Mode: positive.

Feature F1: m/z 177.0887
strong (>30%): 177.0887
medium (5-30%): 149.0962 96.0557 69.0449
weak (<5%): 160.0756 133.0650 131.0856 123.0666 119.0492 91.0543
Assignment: Best ion formula, uncertain: C7H9N6+. Retention time: 228 s.

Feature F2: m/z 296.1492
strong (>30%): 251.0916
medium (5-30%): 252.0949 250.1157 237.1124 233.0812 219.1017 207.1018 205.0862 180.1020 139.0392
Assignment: Best ion formula, uncertain: C15H22NO5+. Retention time: 239 s.
Fragment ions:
- 139.0392 C7H7O3+
- 180.1020 C10H14NO2+
- 205.0862 C12H13O3+ loss of C3H9NO2
- 207.1018 C12H15O3+ loss of C3H7NO2
- 219.1017 C13H15O3+ loss of C2H7NO2
- 233.0812 C13H13O4+ loss of C2H9NO
- 237.1124 C13H17O4+ loss of C2H5NO
- 251.0916 C13H15O5+ loss of C2H7N

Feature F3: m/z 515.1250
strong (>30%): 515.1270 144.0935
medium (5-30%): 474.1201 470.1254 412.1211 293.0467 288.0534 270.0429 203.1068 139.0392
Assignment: Fragments with one fitting formula: 139.0392 C7H7O3+. Retention time: 246 s.

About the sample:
Organism or sample type: Alternaria
Mass spectrometer: Q Exactive
Sample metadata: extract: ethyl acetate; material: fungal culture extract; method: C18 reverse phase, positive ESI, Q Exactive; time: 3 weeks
Dataset: Chemical and Genetic Fungal Diversity
Keywords: LCMS, ALTERNARIA
MassIVE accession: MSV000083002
